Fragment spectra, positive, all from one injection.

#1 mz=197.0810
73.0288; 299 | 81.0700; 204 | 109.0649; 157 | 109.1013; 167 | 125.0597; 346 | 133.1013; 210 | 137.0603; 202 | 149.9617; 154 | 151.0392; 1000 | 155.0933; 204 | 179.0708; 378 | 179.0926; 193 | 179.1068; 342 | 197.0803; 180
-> Tentatively Cantharidin, CC12C(=O)OC(=O)C1(C)C1CCC2O1 (C10H12O4, [M+H]+). Retention 8.5 min.
Peaks:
73.0288: C3H5O2+
81.0700: C6H9+
109.0649: C7H9O+ loss of C3H4O3
109.1013: C8H13+ loss of C2O4
125.0597: C7H9O2+ loss of C3H4O2
137.0603: C8H9O2+ loss of C2H4O2
151.0392: C8H7O3+ loss of C2H6O
179.0708: C10H11O3+ loss of H2O
197.0803: precursor
Chance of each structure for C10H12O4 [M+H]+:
58% Cantharidin, CC12C(=O)OC(=O)C1(C)C1CCC2O1
5% beta-Hydroxypropiovanillone, COc1cc(C(=O)CCO)ccc1O
5% 3-hydroxy-1-(3-hydroxy-4-methoxyphenyl)propan-1-one, COc1ccc(C(=O)CCO)cc1O
32% other

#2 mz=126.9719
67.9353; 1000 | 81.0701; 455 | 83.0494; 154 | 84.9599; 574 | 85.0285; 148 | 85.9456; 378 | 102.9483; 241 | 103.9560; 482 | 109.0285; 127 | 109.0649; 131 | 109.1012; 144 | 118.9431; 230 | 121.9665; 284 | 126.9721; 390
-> Probably not a sample metabolite as such: chromium adduct ion, CrC2H5NO2+. Retention 8.5 min.

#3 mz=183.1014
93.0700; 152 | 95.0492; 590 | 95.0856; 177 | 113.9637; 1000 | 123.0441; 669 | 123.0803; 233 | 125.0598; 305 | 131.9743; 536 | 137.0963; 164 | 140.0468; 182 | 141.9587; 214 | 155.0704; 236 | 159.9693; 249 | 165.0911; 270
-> C10H15O3+; most likely C10H14O3 as [M+H]+. No structure assigned. Retention 8.5 min.
Peaks:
93.0700: C7H9+ loss of C3H6O3
95.0492: C6H7O+ loss of C4H8O2
95.0856: C7H11+ loss of C3H4O3
123.0441: C7H7O2+ loss of C3H8O
125.0598: C7H9O2+ loss of C3H6O
137.0963: C9H13O+ loss of CH2O2
140.0468: C7H8O3+•
155.0704: C8H11O3+ loss of C2H4
165.0911: C10H13O2+ loss of H2O

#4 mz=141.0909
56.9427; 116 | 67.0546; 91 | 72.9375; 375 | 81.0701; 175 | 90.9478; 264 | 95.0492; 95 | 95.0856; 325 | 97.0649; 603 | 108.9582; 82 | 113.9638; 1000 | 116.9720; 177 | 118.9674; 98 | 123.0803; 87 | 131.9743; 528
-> Composition C8H13O2+; not identified further. Some main peaks are unassigned, so the spectrum may be mixed. Retention 8.5 min.

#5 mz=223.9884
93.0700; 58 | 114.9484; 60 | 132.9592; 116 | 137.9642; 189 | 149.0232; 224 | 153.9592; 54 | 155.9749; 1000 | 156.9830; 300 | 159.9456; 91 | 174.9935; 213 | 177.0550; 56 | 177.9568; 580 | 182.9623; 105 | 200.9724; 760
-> Likely inorganic or metal-containing ion. Retention 8.6 min.

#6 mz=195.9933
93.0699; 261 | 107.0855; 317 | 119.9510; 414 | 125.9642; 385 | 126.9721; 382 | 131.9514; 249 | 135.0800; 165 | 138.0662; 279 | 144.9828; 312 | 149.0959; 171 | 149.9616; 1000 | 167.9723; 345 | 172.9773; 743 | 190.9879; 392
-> Likely inorganic or metal-containing ion. Retention 8.6 min.

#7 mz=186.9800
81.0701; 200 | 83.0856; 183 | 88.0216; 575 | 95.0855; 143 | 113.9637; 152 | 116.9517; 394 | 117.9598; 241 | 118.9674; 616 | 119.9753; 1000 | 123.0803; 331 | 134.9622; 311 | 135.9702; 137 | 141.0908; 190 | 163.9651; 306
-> Likely inorganic or metal-containing ion. Retention 8.6 min.

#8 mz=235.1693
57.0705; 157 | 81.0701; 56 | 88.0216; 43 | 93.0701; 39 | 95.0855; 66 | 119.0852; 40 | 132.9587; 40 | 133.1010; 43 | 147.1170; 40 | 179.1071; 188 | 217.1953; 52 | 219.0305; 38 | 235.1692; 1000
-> [M+H]+ of C15H22O2; probably 3,5-Ditert-butyl-4-hydroxybenzaldehyde, CC(C)(C)c1cc(C=O)cc(C(C)(C)C)c1O or a near isomer. Retention 8.6 min.
Peaks:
57.0705: C4H9+
81.0701: C6H9+
93.0701: C7H9+
95.0855: C7H11+
119.0852: C9H11+
147.1170: C11H15+ loss of C4H8O2
179.1071: C11H15O2+ loss of C4H8
235.1692: precursor
Chance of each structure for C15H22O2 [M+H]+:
39% 3,5-Ditert-butyl-4-hydroxybenzaldehyde, CC(C)(C)c1cc(C=O)cc(C(C)(C)C)c1O
9% 3,5-Di-tert-butylsalicylaldehyde, CC(C)(C)c1cc(C=O)c(O)c(C(C)(C)C)c1
52% other

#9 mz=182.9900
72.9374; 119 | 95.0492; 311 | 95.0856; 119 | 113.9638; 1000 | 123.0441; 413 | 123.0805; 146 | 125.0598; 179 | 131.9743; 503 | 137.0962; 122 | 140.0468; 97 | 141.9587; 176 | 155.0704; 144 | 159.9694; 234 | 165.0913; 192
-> Likely inorganic or metal-containing ion. A better scan would help confirm this. Retention 8.6 min.

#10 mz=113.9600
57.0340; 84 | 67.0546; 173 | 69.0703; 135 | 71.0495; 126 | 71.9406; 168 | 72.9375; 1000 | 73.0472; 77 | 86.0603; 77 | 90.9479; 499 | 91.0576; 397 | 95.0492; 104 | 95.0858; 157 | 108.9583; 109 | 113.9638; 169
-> Likely inorganic or metal-containing ion. A better scan would help confirm this. Retention 8.6 min.

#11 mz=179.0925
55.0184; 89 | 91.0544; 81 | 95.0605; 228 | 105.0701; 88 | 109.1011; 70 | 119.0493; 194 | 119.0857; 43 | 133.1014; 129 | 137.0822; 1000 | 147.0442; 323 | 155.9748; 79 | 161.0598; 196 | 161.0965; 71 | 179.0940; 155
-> C8H11N4O+; most likely C8H10N4O as [M+H]+. No structure assigned. A better scan would help confirm this. Retention 8.6 min.
Peaks:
55.0184: C3H3O+
95.0605: C5H7N2+ loss of C3H4N2O
137.0822: C6H9N4+ loss of C2H2O
179.0940: precursor

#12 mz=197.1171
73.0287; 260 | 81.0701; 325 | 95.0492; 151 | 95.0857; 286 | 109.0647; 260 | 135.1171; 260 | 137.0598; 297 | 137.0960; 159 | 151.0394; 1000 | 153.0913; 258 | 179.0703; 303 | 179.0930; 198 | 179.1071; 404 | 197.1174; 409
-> Composition C11H17O3+; not identified further. Retention 8.6 min.
Peaks:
73.0287: C3H5O2+
81.0701: C6H9+
95.0492: C6H7O+
95.0857: C7H11+
109.0647: C7H9O+ loss of C4H8O2
135.1171: C10H15+ loss of CH2O3
137.0598: C8H9O2+ loss of C3H8O
137.0960: C9H13O+ loss of C2H4O2
153.0913: C9H13O2+ loss of C2H4O
179.1071: C11H15O2+ loss of H2O
197.1174: precursor
Chance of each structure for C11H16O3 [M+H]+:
10% Loliolide, CC1(C)CC(O)CC2(C)OC(=O)C=C12
90% other

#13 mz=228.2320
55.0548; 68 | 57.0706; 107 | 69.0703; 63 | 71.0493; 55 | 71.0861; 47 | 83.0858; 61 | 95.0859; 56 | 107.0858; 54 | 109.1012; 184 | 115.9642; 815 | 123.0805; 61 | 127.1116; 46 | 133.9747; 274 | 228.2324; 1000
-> Tentative composition C14H30NO+. A better scan would help confirm this. Retention 8.6 min.

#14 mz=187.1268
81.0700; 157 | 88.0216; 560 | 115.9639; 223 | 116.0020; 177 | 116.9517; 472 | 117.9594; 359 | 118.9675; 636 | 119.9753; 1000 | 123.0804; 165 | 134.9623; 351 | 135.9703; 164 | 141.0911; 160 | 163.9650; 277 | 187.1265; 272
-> Tentative composition C9H19N2S+. This spectrum alone may not be enough to confirm it. Some main peaks are unassigned, so the spectrum may be mixed. Retention 8.6 min.

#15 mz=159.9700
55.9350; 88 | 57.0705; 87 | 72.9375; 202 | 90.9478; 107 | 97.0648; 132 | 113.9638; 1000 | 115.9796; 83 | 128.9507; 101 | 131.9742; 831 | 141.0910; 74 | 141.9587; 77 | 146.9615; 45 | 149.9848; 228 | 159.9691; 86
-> Likely inorganic or metal-containing ion. Retention 8.6 min.

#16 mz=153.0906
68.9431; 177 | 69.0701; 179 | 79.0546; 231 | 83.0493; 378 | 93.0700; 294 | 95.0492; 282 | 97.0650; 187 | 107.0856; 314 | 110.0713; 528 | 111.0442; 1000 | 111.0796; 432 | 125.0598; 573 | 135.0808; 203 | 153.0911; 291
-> Tentative composition C9H13O2+. Retention 8.7 min.
Peaks:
69.0701: C5H9+ loss of C4H4O2
79.0546: C6H7+ loss of C3H6O2
83.0493: C5H7O+ loss of C4H6O
93.0700: C7H9+ loss of C2H4O2
95.0492: C6H7O+ loss of C3H6O
97.0650: C6H9O+ loss of C3H4O
107.0856: C8H11+ loss of CH2O2
111.0442: C6H7O2+ loss of C3H6
111.0796: C7H11O+ loss of C2H2O
125.0598: C7H9O2+ loss of C2H4
153.0911: precursor

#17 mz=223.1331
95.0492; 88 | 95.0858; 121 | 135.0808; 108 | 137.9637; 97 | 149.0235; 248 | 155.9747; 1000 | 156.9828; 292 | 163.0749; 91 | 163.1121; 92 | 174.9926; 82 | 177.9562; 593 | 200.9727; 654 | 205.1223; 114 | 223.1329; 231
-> Composition C13H19O3+; not identified further. A better scan would help confirm this. Some main peaks are unassigned, so the spectrum may be mixed. Retention 8.7 min.

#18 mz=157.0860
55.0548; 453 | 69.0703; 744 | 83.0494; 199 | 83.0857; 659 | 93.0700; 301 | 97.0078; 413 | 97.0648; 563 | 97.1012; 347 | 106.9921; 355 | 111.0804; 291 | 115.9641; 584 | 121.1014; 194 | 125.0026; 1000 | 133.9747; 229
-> C8H13O3+; most likely C8H12O3 as [M+H]+. No structure assigned. Retention 8.7 min.
Peaks:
55.0548: C4H7+
69.0703: C5H9+ loss of C3H4O3
83.0494: C5H7O+ loss of C3H6O2
83.0857: C6H11+ loss of C2H2O3
93.0700: C7H9+ loss of CH2O2 + H2O
97.0648: C6H9O+ loss of C2H4O2
111.0804: C7H11O+ loss of CH2O2

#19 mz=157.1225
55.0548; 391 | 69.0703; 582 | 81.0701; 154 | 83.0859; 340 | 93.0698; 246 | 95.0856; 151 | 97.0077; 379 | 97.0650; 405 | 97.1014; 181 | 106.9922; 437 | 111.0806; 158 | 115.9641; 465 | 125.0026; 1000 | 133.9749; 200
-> C9H17O2+; most likely C9H16O2 as [M+H]+. No structure assigned. Retention 8.7 min.
Peaks:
55.0548: C4H7+
69.0703: C5H9+ loss of C4H8O2
81.0701: C6H9+ loss of C3H8O2
83.0859: C6H11+ loss of C3H6O2
93.0698: C7H9+ loss of C2H8O2
95.0856: C7H11+ loss of C2H6O2
97.0650: C6H9O+ loss of C3H8O
97.1014: C7H13+ loss of C2H4O2
111.0806: C7H11O+ loss of C2H6O

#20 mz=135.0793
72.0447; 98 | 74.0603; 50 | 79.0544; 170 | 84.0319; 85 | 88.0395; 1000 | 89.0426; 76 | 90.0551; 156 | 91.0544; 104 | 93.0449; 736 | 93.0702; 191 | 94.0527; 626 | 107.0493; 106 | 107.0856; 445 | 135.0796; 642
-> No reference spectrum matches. No confident formula. Mass differences fit CO to 107.0856, C2H4 to 107.0493. Fragments with one fitting formula: 107.0856 C8H11+, 93.0702 C7H9+, 93.0449 C5H5N2+, 91.0544 C7H7+, 79.0544 C6H7+. Retention 8.7 min.

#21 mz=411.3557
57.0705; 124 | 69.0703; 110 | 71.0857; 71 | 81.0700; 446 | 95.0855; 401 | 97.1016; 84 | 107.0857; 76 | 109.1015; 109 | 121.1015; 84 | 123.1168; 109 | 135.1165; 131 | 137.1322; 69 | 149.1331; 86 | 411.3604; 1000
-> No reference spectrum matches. Candidate ion formulas, none certain: C24H47N2O3+ (score 0.19, explains 84%). Fragments with one fitting formula: 149.1331 C11H17+, 137.1322 C10H17+, 135.1165 C10H15+, 123.1168 C9H15+, 109.1015 C8H13+, 107.0857 C8H11+, 97.1016 C7H13+, 95.0855 C7H11+, 81.0700 C6H9+, 71.0857 C5H11+, 69.0703 C5H9+, 57.0705 C4H9+. Retention 8.8 min.

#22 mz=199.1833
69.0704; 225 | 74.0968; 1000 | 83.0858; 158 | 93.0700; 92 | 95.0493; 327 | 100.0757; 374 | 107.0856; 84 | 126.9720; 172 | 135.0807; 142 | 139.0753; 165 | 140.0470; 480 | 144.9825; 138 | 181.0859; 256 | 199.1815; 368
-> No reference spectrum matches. No confident formula. Retention 8.8 min.

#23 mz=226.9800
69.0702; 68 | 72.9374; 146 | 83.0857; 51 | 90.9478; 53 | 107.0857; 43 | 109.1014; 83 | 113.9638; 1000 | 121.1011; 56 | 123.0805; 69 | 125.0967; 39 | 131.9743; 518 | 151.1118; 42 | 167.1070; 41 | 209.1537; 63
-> Probably not a sample metabolite as such: iron adduct ion, FeC8H10NOCl+. Retention 8.8 min.

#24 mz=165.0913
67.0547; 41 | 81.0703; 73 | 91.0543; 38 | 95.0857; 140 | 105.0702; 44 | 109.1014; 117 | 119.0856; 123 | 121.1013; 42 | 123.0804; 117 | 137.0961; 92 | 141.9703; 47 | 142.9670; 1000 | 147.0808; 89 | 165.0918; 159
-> Composition C10H13O2+; not identified further. Some main peaks are unassigned, so the spectrum may be mixed. Retention 8.9 min.

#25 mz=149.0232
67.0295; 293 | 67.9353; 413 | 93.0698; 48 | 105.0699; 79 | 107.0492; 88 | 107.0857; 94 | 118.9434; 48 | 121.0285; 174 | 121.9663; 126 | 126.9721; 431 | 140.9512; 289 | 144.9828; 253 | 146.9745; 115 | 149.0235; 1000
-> Tentative composition C8H5O3+. A better scan would help confirm this. Some main peaks are unassigned, so the spectrum may be mixed. Retention 8.9 min.

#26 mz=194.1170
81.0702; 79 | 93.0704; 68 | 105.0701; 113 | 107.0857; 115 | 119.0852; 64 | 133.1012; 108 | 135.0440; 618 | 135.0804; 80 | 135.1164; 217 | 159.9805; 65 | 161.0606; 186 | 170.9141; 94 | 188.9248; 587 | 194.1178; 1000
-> Tentative composition C11H16NO2+. Retention 8.9 min.
Peaks:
81.0702: C6H9+
93.0704: C7H9+
105.0701: C8H9+ loss of C3H7NO2
107.0857: C8H11+ loss of C3H5NO2
119.0852: C9H11+ loss of C2H5NO2
135.0440: C8H7O2+ loss of C3H9N
135.1164: C10H15+ loss of CHNO2
194.1178: precursor

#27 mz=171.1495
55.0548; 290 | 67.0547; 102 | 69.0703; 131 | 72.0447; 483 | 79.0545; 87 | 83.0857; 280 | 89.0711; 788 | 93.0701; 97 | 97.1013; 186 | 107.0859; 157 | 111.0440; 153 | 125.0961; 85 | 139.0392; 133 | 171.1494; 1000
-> Tentatively 3-Cyclohexyl-1,1-dimethylurea, CN(C)C(=O)NC1CCCCC1 (C9H18N2O, [M+H]+). Retention 8.9 min.
Peaks:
55.0548: C4H7+
67.0547: C5H7+
69.0703: C5H9+
72.0447: C3H6NO+ loss of C6H13N
79.0545: C6H7+ loss of C3H12N2O
83.0857: C6H11+ loss of C3H8N2O
89.0711: C3H9N2O+ loss of C6H10
93.0701: C7H9+ loss of C2H10N2O
97.1013: C7H13+ loss of C2H6N2O
107.0859: C8H11+ loss of CH8N2O
171.1494: precursor
Chance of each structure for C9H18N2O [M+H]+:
52% 3-Cyclohexyl-1,1-dimethylurea, CN(C)C(=O)NC1CCCCC1
4% N,N,4,4,6-pentamethyl-5,6-dihydro-1,3-oxazin-2-amine, CC1CC(C)(C)N=C(N(C)C)O1
44% other

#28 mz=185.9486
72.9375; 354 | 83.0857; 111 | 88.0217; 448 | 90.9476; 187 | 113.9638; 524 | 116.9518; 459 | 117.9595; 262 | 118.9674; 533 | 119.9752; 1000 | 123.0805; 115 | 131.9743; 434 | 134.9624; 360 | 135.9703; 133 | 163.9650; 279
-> Likely inorganic or metal-containing ion. Retention 8.9 min.

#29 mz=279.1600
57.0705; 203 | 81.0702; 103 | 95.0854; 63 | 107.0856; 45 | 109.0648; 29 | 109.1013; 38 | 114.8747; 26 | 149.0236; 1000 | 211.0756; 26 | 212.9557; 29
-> C16H23O4+; most likely C16H22O4 as [M+H]+. No structure assigned. Class: Benzene and substituted derivatives. Retention 8.9 min.
Peaks:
57.0705: C4H9+
81.0702: C6H9+
95.0854: C7H11+
107.0856: C8H11+
149.0236: C8H5O3+
Chance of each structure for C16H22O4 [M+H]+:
30% Dibutyl phthalate, CCCCOC(=O)c1ccccc1C(=O)OCCCC
7% Diisobutyl phthalate, CC(C)COC(=O)c1ccccc1C(=O)OCC(C)C
5% MEHP, CCCCC(CC)COC(=O)c1ccccc1C(=O)O
58% other

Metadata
Source: Homo sapiens
Acquired on: Q Exactive
Sample: extract: ethanol-water (9:1); clinical group: healthy; material: oral cavity; method: C18 positive ESI, Q Exactive
Dataset: Amerindians UrbanizationGradient
MassIVE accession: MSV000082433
